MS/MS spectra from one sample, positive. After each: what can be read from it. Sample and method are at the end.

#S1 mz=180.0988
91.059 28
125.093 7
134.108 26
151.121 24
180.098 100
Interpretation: Best ion formula, uncertain: C8H15NNaO2+. Elutes at 1.4 min.

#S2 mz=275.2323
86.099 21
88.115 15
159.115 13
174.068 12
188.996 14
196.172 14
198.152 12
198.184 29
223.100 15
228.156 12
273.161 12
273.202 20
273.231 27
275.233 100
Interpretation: No confident formula. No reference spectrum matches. Elutes at 1.6 min.

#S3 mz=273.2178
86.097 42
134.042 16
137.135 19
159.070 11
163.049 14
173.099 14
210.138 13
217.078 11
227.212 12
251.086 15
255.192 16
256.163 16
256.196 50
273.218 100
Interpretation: Neutral losses: CH2O2 to 227.212. Low-mass fragments fit 86.097 C5H12N+. Possible markers: 86.097 (leucine or isoleucine immonium). No confident formula. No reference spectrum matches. Elutes at 1.8 min.

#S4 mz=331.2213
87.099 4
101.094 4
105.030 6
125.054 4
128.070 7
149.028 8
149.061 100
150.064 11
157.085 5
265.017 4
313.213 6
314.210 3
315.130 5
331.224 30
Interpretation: Formula candidates: C16H31N2O5+, score 0.73. Top candidate: [M+H]+ of C16H30N2O5. If C16H31N2O5+: fragments: 313.213 C16H29N2O4+, 157.085 C8H13O3+, 149.061 C9H9O2+, 128.070 C6H10NO2+, 105.030 C2H5N2O3+. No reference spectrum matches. Elutes at 2.0 min.

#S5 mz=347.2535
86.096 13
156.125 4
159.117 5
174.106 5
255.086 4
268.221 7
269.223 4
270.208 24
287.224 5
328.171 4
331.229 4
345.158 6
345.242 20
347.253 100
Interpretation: Low-mass fragments fit 86.096 C5H12N+. Possible markers: 86.096 (leucine or isoleucine immonium). Formula candidates: C17H35N2O5+, score 0.12. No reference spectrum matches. Elutes at 2.0 min.

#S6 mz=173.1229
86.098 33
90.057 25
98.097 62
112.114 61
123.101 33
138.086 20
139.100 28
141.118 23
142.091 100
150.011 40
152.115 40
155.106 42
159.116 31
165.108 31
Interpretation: Neutral losses: H2O + NH3 to 138.086. Low-mass fragments fit 98.097 C6H12N+. No confident formula. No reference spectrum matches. Elutes at 2.0 min.

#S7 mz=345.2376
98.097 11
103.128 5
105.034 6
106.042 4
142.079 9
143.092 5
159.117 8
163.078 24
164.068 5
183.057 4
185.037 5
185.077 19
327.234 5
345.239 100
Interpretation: Low-mass fragments fit 98.097 C6H12N+. No confident formula. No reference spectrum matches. Elutes at 2.1 min.

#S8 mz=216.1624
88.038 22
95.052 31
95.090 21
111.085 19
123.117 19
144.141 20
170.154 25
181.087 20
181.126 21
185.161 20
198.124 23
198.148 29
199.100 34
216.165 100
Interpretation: Neutral losses: H2O + NH3 to 181.126. No confident formula. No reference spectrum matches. Elutes at 2.2 min.

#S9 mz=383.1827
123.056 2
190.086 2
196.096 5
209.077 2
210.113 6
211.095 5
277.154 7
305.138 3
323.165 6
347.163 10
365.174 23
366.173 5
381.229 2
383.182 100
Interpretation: Neutral losses: H2O to 365.174, 2 H2O to 347.163, C2H4O2 to 323.165, C6H6 to 305.138. Formula candidates: C18H27N2O7+, score 0.14. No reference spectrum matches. Elutes at 2.7 min.

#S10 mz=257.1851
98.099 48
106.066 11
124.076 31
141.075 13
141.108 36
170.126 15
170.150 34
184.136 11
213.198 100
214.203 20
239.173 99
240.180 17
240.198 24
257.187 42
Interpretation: Best ion formula, uncertain: C13H25N2O3+. Estimated probability 0.63. Elutes at 2.9 min.
Annotated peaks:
m/z 106.066 C7H8N+
m/z 124.076 C7H10NO+
m/z 213.198 C12H25N2O+ (CO2 lost)
m/z 239.173 C13H23N2O2+ (H2O lost)
m/z 257.187 C13H25N2O3+ precursor

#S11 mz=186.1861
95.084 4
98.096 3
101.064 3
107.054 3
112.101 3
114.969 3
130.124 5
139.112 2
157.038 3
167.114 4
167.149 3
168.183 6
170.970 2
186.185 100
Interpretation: Ion formula C11H24NO+; adduct and structure open. This scan alone may not settle the call. Elutes at 3.0 min.

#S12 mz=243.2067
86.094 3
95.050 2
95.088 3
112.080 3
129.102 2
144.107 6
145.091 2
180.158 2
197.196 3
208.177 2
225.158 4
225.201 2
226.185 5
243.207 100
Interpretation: No confident formula. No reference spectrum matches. Elutes at 3.1 min.

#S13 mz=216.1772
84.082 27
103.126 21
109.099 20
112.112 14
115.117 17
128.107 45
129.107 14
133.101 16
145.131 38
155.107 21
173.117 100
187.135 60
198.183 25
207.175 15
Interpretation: Low-mass fragments fit 112.112 C7H14N+, 84.082 C5H10N+. Possible markers: 84.082 (lysine or pipecolate immonium). No confident formula. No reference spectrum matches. Elutes at 3.2 min.

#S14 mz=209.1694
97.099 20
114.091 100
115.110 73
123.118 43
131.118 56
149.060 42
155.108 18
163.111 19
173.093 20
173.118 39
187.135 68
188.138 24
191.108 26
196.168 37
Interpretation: No confident formula. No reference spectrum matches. Elutes at 3.2 min.

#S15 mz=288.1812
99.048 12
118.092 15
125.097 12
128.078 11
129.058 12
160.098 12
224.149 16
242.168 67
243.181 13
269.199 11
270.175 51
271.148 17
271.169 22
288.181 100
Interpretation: Best ion formula, uncertain: C14H26NO5+. This scan alone may not settle the call. Elutes at 3.4 min.

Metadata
Species: Homo sapiens
Instrument: maXis
Preparation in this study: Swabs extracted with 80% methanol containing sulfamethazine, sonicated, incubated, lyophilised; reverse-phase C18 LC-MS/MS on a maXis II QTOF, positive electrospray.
Treatment: decomposition of donor body outdoors
Extract: 80% methanol
Clinical group: deceased
Material: skin swab
Method: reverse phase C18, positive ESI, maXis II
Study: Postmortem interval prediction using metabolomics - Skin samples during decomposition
